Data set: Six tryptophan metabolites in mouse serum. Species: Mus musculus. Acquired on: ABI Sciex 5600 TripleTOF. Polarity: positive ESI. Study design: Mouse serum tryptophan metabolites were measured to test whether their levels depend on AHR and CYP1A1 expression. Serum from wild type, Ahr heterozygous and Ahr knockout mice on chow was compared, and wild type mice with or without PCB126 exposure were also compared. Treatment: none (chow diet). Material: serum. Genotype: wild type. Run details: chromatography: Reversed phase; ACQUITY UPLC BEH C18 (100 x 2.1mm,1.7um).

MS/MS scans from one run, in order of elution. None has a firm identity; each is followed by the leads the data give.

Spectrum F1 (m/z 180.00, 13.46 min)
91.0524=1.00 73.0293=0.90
Likely inorganic or metal-containing ion. A better scan would help confirm this. Estimated probability 0.78.

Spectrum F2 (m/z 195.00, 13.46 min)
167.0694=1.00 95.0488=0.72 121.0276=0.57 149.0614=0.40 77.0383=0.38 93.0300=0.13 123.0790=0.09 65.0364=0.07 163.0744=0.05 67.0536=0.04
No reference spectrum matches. No confident formula.

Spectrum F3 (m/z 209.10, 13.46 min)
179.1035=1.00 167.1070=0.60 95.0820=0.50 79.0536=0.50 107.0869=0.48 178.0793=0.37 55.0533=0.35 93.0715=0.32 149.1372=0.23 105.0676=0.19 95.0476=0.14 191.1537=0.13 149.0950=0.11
Likely inorganic or metal-containing ion. A better scan would help confirm this. Estimated probability 0.78.

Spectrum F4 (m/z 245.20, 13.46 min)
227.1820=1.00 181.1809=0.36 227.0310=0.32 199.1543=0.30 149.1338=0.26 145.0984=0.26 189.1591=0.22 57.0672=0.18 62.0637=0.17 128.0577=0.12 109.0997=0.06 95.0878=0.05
Likely inorganic or metal-containing ion. A better scan would help confirm this. Estimated probability 0.78.

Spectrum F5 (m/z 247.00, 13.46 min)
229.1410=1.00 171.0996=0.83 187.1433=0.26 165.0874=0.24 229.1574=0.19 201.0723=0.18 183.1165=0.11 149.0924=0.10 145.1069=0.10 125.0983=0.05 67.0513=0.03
Likely inorganic or metal-containing ion. A better scan would help confirm this. Estimated probability 0.78.

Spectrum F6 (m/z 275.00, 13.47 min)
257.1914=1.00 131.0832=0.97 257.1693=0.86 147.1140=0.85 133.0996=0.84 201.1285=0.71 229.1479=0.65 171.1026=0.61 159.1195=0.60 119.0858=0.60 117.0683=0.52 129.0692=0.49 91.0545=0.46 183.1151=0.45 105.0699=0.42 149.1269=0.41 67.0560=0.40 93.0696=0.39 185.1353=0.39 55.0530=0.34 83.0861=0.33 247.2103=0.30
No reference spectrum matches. No confident formula.

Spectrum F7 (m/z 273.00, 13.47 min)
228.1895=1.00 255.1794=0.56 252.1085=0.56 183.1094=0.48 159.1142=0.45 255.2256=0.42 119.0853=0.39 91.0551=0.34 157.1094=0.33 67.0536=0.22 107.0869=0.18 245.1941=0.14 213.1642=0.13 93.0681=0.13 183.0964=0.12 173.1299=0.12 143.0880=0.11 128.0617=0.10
Likely inorganic or metal-containing ion. A better scan would help confirm this. Estimated probability 0.78.

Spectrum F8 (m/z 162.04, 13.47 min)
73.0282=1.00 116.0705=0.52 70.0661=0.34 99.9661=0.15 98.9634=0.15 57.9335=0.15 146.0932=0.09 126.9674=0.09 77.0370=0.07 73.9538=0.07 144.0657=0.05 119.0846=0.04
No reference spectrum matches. No confident formula. Fragments with one fitting formula: 73.0282 C3H5O2+.

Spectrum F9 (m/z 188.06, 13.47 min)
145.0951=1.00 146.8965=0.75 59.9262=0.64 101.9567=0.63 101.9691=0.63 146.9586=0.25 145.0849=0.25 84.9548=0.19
Likely inorganic or metal-containing ion. A better scan would help confirm this. Estimated probability 0.78.

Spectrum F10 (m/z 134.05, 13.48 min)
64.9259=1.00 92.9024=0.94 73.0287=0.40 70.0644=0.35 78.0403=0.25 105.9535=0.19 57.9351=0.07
Likely inorganic or metal-containing ion. A better scan would help confirm this. Estimated probability 0.78.

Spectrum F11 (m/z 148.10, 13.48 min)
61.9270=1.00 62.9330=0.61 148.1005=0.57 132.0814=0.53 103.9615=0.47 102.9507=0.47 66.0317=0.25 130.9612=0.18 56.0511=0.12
Likely inorganic or metal-containing ion. A better scan would help confirm this. Estimated probability 0.78.

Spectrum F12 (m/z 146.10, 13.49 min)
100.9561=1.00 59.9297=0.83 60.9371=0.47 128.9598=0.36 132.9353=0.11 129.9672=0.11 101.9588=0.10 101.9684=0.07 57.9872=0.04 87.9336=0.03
Likely inorganic or metal-containing ion. Estimated probability 0.80.

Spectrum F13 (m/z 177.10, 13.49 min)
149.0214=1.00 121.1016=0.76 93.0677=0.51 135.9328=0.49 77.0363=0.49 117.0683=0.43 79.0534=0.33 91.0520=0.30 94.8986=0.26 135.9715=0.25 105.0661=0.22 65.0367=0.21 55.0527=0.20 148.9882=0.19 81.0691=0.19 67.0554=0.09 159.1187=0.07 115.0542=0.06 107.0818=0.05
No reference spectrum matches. No confident formula. Fragments with one fitting formula: 107.0818 C3H11N2O2+, 105.0661 C3H9N2O2+.

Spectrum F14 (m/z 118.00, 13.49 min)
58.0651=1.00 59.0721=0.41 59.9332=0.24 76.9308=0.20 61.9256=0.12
Likely inorganic or metal-containing ion. A better scan would help confirm this. Estimated probability 0.76.

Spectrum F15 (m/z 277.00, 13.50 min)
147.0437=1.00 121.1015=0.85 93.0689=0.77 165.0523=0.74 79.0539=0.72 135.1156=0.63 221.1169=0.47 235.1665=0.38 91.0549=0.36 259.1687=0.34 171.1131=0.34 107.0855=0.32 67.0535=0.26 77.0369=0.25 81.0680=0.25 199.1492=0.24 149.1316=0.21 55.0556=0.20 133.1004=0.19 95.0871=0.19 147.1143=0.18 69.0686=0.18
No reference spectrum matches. No confident formula. Fragments with one fitting formula: 79.0539 C6H7+.
